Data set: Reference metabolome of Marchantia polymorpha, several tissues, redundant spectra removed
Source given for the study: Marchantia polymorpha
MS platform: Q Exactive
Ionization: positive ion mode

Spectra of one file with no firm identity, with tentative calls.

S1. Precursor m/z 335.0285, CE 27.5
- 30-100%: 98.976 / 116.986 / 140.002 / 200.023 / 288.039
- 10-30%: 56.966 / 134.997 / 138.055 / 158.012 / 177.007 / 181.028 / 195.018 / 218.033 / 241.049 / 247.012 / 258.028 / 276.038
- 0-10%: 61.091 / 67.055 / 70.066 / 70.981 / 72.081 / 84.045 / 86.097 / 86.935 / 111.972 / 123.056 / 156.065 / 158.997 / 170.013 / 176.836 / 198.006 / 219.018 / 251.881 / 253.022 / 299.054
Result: Fragments with one fitting formula: 138.055 C7H8NO2+, 84.045 C4H6NO+, 72.081 C4H10N+, 70.066 C4H8N+, 67.055 C5H7+.

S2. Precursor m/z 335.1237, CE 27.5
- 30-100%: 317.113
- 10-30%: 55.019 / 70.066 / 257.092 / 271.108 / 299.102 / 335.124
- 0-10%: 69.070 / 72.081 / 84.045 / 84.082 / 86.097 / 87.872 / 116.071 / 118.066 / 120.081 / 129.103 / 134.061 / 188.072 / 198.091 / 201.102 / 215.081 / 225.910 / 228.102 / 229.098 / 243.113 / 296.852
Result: Ion formula C16H19N2O6+; adduct and structure open.

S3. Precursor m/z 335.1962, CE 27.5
- 30-100%: 86.097 [C5H12N+] / 120.081 [C8H10N+] / 180.102 [C10H14NO2+]
- 10-30%: 128.107 [C7H14NO+]
- 0-10%: 93.070 / 103.054 / 121.065 [C8H9O+] / 156.102 / 163.075 / 312.091
Result: Tentatively COC(=O)C(Cc1ccccc1)NC(=O)C(CC(C)C)NC(C)=O or a related isomer (C18H26N2O4, [M+H]+). Class: Carboxylic acids and derivatives.
Chance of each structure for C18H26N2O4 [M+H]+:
COC(=O)C(Cc1ccccc1)NC(=O)C(CC(C)C)NC(C)=O (0.63)
something else (0.37)

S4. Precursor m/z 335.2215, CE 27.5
- 30-100%: 67.055 [C5H7+] / 69.071 [C5H9+] / 79.055 [C6H7+] / 81.070 [C6H9+] / 91.055 [C7H7+] / 93.070 [C7H9+] / 95.086 [C7H11+] / 105.070 [C8H9+] / 107.086 [C8H11+] / 117.070 [C9H9+] / 119.086 [C9H11+] / 121.102 [C9H13+] / 129.070 [C10H9+] / 131.086 [C10H11+] / 215.143 [C15H19O+]
- 10-30%: 55.055 [C4H7+] / 59.918 / 73.102 [C5H13+] / 95.050 [C6H7O+] / 109.102 [C8H13+] / 121.064 [C8H9O+] / 123.081 [C8H11O+] / 133.102 [C10H13+] / 147.116 [C11H15+] / 171.117 [C13H15+] / 184.982 / 189.129 / 252.056
Result: Ion formula probably C20H31O4+. This spectrum alone may not be enough to confirm it.

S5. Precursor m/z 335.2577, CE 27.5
- 30-100%: 67.055 [C5H7+] / 79.055 [C6H7+] / 81.070 [C6H9+] / 93.070 [C7H9+] / 95.086 [C7H11+] / 335.258 [C21H35O3+ (precursor)]
- 10-30%: 55.055 [C4H7+] / 57.034 [C3H5O+] / 69.070 [C5H9+] / 73.955 / 90.032 / 97.102 [C7H13+] / 105.070 [C8H9+] / 107.086 [C8H11+] / 109.101 [C8H13+] / 121.102 [C9H13+] / 175.928 / 254.087
Result: Tentatively the lipid MG 18:3 (C21H36O4, [M+H-H2O]+).

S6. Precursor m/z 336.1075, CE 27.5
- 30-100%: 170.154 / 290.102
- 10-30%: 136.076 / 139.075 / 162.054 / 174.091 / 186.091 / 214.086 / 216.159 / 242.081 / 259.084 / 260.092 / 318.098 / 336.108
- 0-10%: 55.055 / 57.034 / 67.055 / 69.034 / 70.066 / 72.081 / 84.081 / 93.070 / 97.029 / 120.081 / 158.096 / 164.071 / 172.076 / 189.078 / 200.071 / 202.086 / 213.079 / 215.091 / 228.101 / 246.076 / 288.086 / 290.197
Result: Ion formula probably C16H18NO7+.

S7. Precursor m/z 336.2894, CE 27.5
- 30-100%: 291.231 / 336.289 [C21H38NO2+ (precursor)]
- 10-30%: 55.055 [C4H7+] / 67.055 [C5H7+] / 69.070 [C5H9+] / 71.086 [C5H11+] / 72.045 [C3H6NO+] / 81.070 [C6H9+] / 93.070 [C7H9+] / 95.086 [C7H11+] / 107.086 [C8H11+] / 109.065 [C7H9O+] / 165.127 [C11H17O+] / 238.216
- 0-10%: 55.018 [C3H3O+] / 57.071 [C4H9+] / 72.078 / 79.055 [C6H7+] / 83.086 [C6H11+] / 85.065 [C5H9O+] / 95.050 [C6H7O+] / 97.065 [C6H9O+] / 97.102 [C7H13+] / 99.081 [C6H11O+] / 105.070 [C8H9+] / 109.101 [C8H13+] / 114.092 [C6H12NO+] / 119.086 [C9H11+] / 123.117 [C9H15+] / 133.102 [C10H13+] / 135.117 [C10H15+] / 209.766 / 212.165 [C12H22NO2+]
Result: Ion formula C21H38NO2+; adduct and structure open.

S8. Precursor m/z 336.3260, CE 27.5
- 30-100%: 72.081 [C4H10N+] / 98.061 [C5H8NO+] / 336.326 [C22H42NO+ (precursor)]
- 10-30%: 55.055 [C4H7+]
- 0-10%: 57.071 [C4H9+] / 67.055 [C5H7+] / 69.071 [C5H9+] / 70.066 [C4H8N+] / 81.071 [C6H9+] / 83.086 [C6H11+] / 126.091 [C7H12NO+] / 140.107 [C8H14NO+] / 154.123 [C9H16NO+] / 213.249 / 215.132 / 224.185 / 280.250 / 286.011
Result: C22H42NO+; most likely C22H41NO as [M+H]+. No structure assigned. Class: Pyrrolidines.

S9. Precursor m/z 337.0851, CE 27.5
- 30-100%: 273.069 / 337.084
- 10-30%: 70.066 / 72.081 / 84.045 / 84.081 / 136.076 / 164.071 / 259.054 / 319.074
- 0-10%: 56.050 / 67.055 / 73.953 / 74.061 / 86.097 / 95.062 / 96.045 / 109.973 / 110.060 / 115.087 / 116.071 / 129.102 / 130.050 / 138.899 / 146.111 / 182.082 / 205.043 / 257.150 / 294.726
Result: Neutral losses: CH2O2 + H2O to 273.069, C5H8O4 to 205.043. Fragments with one fitting formula: 136.076 C8H10NO+, 129.102 C6H13N2O+, 116.071 C5H10NO2+, 115.087 C5H11N2O+, 110.060 C6H8NO+, 86.097 C5H12N+, 84.081 C5H10N+, 84.045 C4H6NO+, 74.061 C3H8NO+, 72.081 C4H10N+, 70.066 C4H8N+, 56.050 C3H6N+.

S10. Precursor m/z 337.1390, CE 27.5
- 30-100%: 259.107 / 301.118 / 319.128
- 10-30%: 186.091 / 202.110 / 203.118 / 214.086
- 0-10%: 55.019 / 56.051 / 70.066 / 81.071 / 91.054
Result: C16H21N2O6+; most likely C16H20N2O6 as [M+H]+. No structure assigned.

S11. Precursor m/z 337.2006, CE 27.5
- 30-100%: 55.055 [C4H7+] / 67.055 [C5H7+] / 69.071 [C5H9+] / 79.055 [C6H7+] / 81.070 [C6H9+] / 85.065 [C5H9O+] / 111.081 [C7H11O+] / 133.101 [C10H13+] / 149.096 [C10H13O+] / 171.102 [C9H15O3+]
- 10-30%: 57.034 [C3H5O+] / 57.071 [C4H9+] / 69.034 [C4H5O+] / 73.029 [C3H5O2+] / 81.066 / 83.050 [C5H7O+] / 85.029 [C4H5O2+] / 91.055 [C7H7+] / 93.070 [C7H9+] / 95.049 [C6H7O+] / 95.086 [C7H11+] / 109.065 [C7H9O+] / 132.066 / 153.091 [C9H13O2+] / 189.112 [C9H17O4+] / 201.942
- 0-10%: 58.903 / 59.007
Result: C19H29O5+; most likely C19H28O5 as [M+H]+. No structure assigned.

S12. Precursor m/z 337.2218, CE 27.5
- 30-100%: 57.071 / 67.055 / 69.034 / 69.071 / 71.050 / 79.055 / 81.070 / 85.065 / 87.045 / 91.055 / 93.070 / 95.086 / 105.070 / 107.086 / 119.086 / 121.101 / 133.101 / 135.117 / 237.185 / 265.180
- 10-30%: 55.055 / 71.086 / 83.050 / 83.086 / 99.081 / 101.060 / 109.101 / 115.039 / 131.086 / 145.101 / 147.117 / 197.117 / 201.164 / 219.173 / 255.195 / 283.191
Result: Neutral losses: 3 H2O to 283.191. Fragments with one fitting formula: 147.117 C11H15+, 135.117 C10H15+, 133.101 C10H13+, 131.086 C10H11+, 121.101 C9H13+, 119.086 C9H11+, 115.039 C5H7O3+, 109.101 C8H13+, 107.086 C8H11+, 105.070 C8H9+, 101.060 C5H9O2+, 99.081 C6H11O+, 95.086 C7H11+, 93.070 C7H9+, 91.055 C7H7+, 87.045 C4H7O2+, 85.065 C5H9O+, 83.086 C6H11+, 83.050 C5H7O+, 81.070 C6H9+, 79.055 C6H7+, 71.086 C5H11+, 71.050 C4H7O+.

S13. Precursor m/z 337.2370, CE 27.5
- 30-100%: 235.169
- 10-30%: 57.071 [C4H9+] / 67.055 [C5H7+] / 69.071 [C5H9+] / 81.071 [C6H9+] / 95.086 [C7H11+] / 107.086 [C8H11+] / 109.065 [C7H9O+] / 109.102 [C8H13+] / 151.075 [C9H11O2+]
- 0-10%: 79.906 / 83.086 [C6H11+] / 93.070 [C7H9+] / 113.942 / 147.081 [C10H11O+]
Result: Ion formula C20H33O4+; adduct and structure open.
Chance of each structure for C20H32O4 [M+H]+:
CC(C)=C1CC2C(C)(CCC(OC(=O)CC(C)C)C2(C)O)CC1=O (0.17)
C=C1C(OC(=O)CC(C)C)CCC2(C)CCC(C(C)C(=O)O)CC12 (0.03)
something else (0.80)

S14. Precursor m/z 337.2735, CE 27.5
- 30-100%: 67.055 [C5H7+] / 79.055 [C6H7+] / 81.070 [C6H9+] / 93.070 [C7H9+] / 95.086 [C7H11+] / 107.086 [C8H11+] / 261.221 [C18H29O+]
- 10-30%: 69.071 [C5H9+] / 91.055 [C7H7+] / 105.070 [C8H9+] / 109.102 [C8H13+] / 119.086 [C9H11+] / 121.101 [C9H13+] / 123.117 [C9H15+] / 131.085 [C10H11+] / 133.101 [C10H13+] / 135.117 [C10H15+] / 145.101 [C11H13+] / 149.132 [C11H17+] / 173.132 [C13H17+] / 243.211 [C18H27+] / 337.274 [C21H37O3+ (precursor)]
- 0-10%: 55.055 [C4H7+] / 57.070 [C4H9+] / 83.086 [C6H11+] / 137.049 / 147.117 [C11H15+] / 159.116 / 161.132 [C12H17+] / 163.148 [C12H19+] / 187.148 / 246.106 / 254.726 / 259.906 / 299.750 / 312.363
Result: Tentatively the lipid MG 18:2 (C21H38O4, [M+H-H2O]+).

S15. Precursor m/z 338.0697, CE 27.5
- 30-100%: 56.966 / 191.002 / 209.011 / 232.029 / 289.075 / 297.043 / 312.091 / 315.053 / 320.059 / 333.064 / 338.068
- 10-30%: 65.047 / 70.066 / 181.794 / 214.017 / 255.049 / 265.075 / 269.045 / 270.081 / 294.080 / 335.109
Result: Neutral losses: H2O to 320.059, CO2 to 294.080.

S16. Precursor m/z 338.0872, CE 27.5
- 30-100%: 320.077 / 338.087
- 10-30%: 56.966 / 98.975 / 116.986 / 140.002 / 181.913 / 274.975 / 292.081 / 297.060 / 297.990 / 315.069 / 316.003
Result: Neutral losses: H2O to 320.077, CH2O2 to 292.081.
